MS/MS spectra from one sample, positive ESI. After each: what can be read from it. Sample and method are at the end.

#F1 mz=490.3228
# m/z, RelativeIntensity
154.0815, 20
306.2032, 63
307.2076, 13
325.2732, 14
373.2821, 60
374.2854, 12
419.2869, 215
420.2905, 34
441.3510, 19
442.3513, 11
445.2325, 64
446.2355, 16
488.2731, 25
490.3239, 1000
C25H45N3NaO5+; most likely C25H45N3O5 as [M+Na]+. No structure assigned. This scan alone may not settle the call. Confidence 0.71. RT = 10.2 min.
Peak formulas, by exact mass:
  m/z 306.2032 C18H28NO3+ (loss of C7H17N2NaO2)
  m/z 373.2821 C23H37N2O2+ (loss of C2H8NNaO3)
  m/z 419.2869 C24H39N2O4+ (loss of CH6NNaO)
  m/z 490.3239 precursor

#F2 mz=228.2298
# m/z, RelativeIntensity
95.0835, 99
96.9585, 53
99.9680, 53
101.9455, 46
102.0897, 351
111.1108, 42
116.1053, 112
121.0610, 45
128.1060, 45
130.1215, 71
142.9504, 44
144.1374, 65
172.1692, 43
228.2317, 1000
Ion formula probably C14H30NO+. RT = 10.9 min

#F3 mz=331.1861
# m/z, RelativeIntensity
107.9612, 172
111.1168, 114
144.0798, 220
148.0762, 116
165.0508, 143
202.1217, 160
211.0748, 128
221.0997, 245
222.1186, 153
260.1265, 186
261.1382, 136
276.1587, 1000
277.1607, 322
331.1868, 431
By mass alone: 111.1168 C8H15+. RT = 9.6 min

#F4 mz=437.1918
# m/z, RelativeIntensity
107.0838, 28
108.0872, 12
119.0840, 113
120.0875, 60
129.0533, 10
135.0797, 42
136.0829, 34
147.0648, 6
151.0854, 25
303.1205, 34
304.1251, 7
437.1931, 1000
By mass alone: 151.0854 C8H11N2O+, 135.0797 C9H11O+, 119.0840 C9H11+, 107.0838 C8H11+. RT = 8.7 min

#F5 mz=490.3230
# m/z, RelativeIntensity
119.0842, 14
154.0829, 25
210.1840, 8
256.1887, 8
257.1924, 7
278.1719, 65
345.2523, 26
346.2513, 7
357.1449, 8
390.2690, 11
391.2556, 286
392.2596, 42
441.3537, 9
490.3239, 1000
C25H45N3NaO5+; most likely C25H45N3O5 as [M+Na]+. No structure assigned. Confidence 0.78. RT = 9.9 min.
Peak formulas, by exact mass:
  m/z 119.0842 C9H11+
  m/z 154.0829 C6H13NNaO2+
  m/z 278.1719 C16H24NO3+
  m/z 490.3239 precursor

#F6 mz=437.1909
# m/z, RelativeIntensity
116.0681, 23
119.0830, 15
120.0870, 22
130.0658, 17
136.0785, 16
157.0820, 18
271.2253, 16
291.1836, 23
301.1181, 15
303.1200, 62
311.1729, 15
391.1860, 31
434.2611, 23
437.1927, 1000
Neutral losses: CH2O2 to 391.1860. RT = 8.6 min

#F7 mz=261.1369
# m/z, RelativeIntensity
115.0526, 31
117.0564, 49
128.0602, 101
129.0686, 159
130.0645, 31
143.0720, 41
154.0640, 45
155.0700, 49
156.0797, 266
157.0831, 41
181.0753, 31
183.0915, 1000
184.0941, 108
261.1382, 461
The ion is C18H17N2+. RT = 9.0 min

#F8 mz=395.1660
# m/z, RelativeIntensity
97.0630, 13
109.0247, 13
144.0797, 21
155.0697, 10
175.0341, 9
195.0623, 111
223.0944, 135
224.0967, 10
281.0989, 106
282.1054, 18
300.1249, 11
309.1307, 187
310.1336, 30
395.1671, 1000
By mass alone: 155.0697 C8H11O3+, 144.0797 C10H10N+. RT = 8.7 min

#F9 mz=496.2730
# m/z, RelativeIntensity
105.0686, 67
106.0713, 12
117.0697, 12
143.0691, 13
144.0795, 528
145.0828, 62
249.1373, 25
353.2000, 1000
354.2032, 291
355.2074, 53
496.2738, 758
By mass alone: 144.0795 C10H10N+, 105.0686 C8H9+. RT = 9.4 min

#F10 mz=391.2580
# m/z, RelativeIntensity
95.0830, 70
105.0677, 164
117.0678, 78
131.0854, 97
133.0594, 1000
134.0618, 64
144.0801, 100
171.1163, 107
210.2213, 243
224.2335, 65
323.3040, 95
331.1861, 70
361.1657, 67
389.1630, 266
By mass alone: 171.1163 C13H15+, 144.0801 C10H10N+. Formula candidates: C22H35N2O4+, score 0.23. RT = 9.6 min

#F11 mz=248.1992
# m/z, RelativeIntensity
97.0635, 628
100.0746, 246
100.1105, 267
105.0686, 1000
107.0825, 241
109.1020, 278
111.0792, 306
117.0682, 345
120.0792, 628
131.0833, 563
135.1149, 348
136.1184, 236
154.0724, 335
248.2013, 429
Tentatively 10-phenyldecanamide, NC(=O)CCCCCCCCCc1ccccc1 (C16H25NO, [M+H]+). Confidence 0.63. RT = 9.4 min.
Structure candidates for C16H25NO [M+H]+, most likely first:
  10-phenyldecanamide, NC(=O)CCCCCCCCCc1ccccc1 (0.63)
  not listed (0.37)
Peak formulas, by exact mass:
  m/z 97.0635 C6H9O+ (loss of C10H17N)
  m/z 100.0746 C5H10NO+ (loss of C11H16)
  m/z 100.1105 C6H14N+ (loss of C10H12O)
  m/z 105.0686 C8H9+ (loss of C8H17NO)
  m/z 111.0792 C7H11O+ (loss of C9H15N)
  m/z 117.0682 C9H9+ (loss of C7H17NO)
  m/z 120.0792 C8H10N+ (loss of C8H16O)
  m/z 131.0833 C10H11+ (loss of C6H15NO)
  m/z 135.1149 C10H15+ (loss of C6H11NO)
  m/z 248.2013 precursor

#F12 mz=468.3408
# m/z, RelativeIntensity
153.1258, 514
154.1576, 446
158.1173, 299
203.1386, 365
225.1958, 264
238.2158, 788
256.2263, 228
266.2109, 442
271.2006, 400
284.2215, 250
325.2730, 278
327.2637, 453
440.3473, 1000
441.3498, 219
The ion is C25H46N3O5+. Confidence 1.00. RT = 10.2 min.
Peak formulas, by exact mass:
  m/z 153.1258 C10H17O+
  m/z 154.1576 C10H20N+
  m/z 203.1386 C12H17N3+•
  m/z 238.2158 C15H28NO+
  m/z 256.2263 C15H30NO2+
  m/z 271.2006 C14H27N2O3+ (loss of C11H19NO2)
  m/z 325.2730 C23H35N+•
  m/z 327.2637 C23H35O+ (loss of C2H11N3O4)

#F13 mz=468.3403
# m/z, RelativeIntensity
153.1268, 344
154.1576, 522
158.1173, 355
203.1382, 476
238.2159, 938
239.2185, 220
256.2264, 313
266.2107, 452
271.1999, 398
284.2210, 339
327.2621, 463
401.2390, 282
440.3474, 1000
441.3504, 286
Ion formula probably C25H46N3O5+. Another ion of the same compound would help confirm this. RT = 10.2 min

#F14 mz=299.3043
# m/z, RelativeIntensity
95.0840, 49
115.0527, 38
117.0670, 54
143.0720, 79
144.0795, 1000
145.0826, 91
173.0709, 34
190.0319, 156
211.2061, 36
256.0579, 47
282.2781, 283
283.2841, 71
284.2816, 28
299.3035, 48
Neutral losses: NH3 to 282.2781. Formula candidates: C18H39N2O+, score 0.85. Top candidate: [M+H]+ of C18H38N2O. If C18H39N2O+: main product ions: 282.2781 C18H36NO+, 95.0840 C7H11+. RT = 9.3 min

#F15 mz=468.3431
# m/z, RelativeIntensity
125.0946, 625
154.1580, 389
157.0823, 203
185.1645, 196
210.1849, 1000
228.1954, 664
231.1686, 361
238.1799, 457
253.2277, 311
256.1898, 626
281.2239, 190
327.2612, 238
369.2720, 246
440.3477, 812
Ion formula probably C25H46N3O5+. Another ion of the same compound would help confirm this. RT = 9.9 min

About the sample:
Organism: Xenorhabdus
Mass spectrometer: impact
Study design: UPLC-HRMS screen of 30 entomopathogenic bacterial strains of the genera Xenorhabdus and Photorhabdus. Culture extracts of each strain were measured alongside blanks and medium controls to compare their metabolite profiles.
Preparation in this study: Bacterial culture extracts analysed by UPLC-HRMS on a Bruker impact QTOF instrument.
Title: Xenorhabdus Photorhabdus GoetheUni
